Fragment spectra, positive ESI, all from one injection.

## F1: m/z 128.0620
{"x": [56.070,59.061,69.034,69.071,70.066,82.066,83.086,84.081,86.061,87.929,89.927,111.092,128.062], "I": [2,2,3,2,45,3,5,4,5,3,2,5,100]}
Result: No confident formula. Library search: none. Observed at 418 s.

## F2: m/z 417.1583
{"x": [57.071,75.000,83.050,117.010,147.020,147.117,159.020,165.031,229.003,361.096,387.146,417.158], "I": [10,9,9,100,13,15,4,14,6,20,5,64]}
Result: Mass differences fit C4H8 to 361.096. Tentatively CC(C)(C)c1ccc(OP2OCC3(COP(O)OC3)CO2)c(C(C)(C)C)c1 or a related isomer (C19H30O6P2, [M+H]+). Observed at 419 s.
Possible structures for C19H30O6P2 [M+H]+ (probability): CC(C)(C)c1ccc(OP2OCC3(COP(O)OC3)CO2)c(C(C)(C)C)c1 (42%); CCCCOP1OCC2(CO1)COP(Oc1ccc(C(C)(C)C)cc1)OC2 (in silico) (3%); something else (55%)

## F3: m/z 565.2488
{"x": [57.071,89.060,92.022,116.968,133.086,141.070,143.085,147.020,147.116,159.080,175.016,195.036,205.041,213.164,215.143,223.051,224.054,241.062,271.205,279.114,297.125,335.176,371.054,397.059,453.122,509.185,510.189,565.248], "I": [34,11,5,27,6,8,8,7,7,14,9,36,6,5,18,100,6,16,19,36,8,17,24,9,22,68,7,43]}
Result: Best ion formula, uncertain: C29H43O7P2+. Observed at 419 s.

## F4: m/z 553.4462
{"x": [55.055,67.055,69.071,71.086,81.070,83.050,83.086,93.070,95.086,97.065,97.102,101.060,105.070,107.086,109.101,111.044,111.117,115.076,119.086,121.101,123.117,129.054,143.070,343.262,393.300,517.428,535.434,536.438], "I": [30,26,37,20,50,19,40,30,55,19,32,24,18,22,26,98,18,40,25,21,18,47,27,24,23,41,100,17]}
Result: Mass differences fit 2 H2O to 517.428. Fragments with one fitting formula: 111.044 C6H7O2+, 95.086 C7H11+, 81.070 C6H9+. No confident formula. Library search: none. Observed at 419 s.

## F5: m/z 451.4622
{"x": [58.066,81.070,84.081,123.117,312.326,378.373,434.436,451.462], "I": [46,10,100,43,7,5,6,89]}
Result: C29H59N2O+; most likely C29H58N2O as [M+H]+. No structure assigned. Observed at 420 s.
Possible structures for C29H58N2O [M+H]+ (probability): CCCCCCCCCCCCCCCCCCCC(=O)NC1CC(C)(C)NC(C)(C)C1 (in silico) (19%); something else (81%)

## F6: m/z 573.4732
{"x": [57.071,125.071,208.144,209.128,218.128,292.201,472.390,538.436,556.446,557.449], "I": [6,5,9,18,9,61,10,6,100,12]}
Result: C34H61N4O3+; most likely C34H57N3O3 as [M+NH4]+. No structure assigned. Observed at 421 s.

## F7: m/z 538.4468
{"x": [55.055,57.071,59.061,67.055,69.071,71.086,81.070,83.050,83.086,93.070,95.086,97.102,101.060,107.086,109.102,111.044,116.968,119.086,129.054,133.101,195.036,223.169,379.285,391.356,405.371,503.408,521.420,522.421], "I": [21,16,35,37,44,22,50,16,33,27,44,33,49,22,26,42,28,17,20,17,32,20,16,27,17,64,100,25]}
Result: Best ion formula, uncertain: C32H60NO5+. A better scan would help confirm this. Observed at 421 s.

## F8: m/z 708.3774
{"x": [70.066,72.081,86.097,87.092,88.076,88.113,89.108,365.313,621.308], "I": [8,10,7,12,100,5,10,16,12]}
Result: Fragments with one fitting formula: 89.108 C4H13N2+, 88.076 C4H10NO+, 87.092 C4H11N2+. No confident formula. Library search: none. Observed at 421 s.

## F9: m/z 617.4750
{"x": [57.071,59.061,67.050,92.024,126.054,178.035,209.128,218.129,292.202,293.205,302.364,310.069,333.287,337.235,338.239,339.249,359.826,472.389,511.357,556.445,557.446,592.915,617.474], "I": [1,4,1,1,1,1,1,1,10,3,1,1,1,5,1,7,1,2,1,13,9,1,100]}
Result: Best ion formula, uncertain: C36H66NaO6+. A better scan would help confirm this. Observed at 422 s.

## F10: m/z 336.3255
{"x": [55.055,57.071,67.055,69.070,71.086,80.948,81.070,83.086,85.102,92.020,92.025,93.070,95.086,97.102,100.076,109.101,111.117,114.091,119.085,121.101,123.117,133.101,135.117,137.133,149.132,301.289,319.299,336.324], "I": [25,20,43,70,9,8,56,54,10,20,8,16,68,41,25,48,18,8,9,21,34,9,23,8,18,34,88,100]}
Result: Mass differences fit H2O + NH3 to 301.289. Fragments with one fitting formula: 95.086 C7H11+, 81.070 C6H9+, 69.070 C5H9+. No confident formula. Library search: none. Observed at 422 s.

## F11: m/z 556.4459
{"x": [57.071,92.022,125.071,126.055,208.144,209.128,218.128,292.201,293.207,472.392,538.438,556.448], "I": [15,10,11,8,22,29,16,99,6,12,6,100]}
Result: Best ion formula, uncertain: C34H58N3O3+. Another ion of the same compound would help confirm this. Observed at 422 s.

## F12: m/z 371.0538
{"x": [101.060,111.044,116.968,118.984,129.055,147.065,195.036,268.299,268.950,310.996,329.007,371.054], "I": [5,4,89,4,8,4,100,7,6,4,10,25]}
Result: Likely metal adduct ion. Observed at 422 s.

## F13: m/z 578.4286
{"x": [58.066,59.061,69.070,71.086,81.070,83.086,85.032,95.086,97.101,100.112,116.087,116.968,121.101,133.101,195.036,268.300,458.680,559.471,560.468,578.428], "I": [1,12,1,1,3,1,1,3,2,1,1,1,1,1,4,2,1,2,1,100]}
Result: C34H57N3NaO3+; most likely C34H57N3O3 as [M+Na]+. No structure assigned. Another ion of the same compound would help confirm this. Observed at 423 s.

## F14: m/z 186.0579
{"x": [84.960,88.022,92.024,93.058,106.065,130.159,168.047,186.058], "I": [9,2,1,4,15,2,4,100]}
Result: Mass differences fit H2O to 168.047. Best ion formula, uncertain: C8H12NO2S+. Observed at 424 s.

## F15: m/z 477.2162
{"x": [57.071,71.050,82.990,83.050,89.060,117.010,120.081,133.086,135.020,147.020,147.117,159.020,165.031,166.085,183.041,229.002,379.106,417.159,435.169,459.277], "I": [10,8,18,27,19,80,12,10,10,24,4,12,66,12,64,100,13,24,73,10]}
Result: Fragments with one fitting formula: 120.081 C8H10N+, 89.060 C4H9O2+, 83.050 C5H7O+. No confident formula. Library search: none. Observed at 424 s.

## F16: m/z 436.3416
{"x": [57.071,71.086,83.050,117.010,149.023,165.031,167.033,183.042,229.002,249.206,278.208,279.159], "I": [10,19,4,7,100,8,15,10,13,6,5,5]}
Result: C26H46NO4+; most likely C26H42O4 as [M+NH4]+. No structure assigned. Class: Benzene and substituted derivatives. Observed at 425 s.

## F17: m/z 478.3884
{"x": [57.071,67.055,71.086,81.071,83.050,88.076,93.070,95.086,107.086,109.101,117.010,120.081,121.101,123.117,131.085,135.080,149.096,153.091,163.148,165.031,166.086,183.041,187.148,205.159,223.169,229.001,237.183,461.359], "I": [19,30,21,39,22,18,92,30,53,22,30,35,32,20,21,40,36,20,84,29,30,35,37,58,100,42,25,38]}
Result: Best ion formula, uncertain: C29H52NO4+. Observed at 426 s.

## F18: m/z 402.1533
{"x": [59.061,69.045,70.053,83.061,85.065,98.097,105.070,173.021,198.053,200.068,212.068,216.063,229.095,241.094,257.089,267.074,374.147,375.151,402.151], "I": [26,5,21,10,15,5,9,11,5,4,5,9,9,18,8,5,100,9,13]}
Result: Fragments with one fitting formula: 105.070 C8H9+, 85.065 C5H9O+, 83.061 C4H7N2+. No confident formula. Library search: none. Observed at 429 s.

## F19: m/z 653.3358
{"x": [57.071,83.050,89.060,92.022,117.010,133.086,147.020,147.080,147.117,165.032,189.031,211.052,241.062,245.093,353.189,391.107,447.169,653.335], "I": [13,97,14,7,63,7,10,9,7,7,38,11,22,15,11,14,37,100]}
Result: Fragments with one fitting formula: 147.117 C11H15+, 89.060 C4H9O2+, 83.050 C5H7O+. No confident formula. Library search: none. Observed at 429 s.

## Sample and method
Source: Homo sapiens
Instrument: Q-Exactive MS
Study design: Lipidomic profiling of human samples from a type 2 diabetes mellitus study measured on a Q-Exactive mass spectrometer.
Data set: Lipidomic data of type 2 diabetes mellitus collected via Q-Exactive MS
Keywords: metabolomics
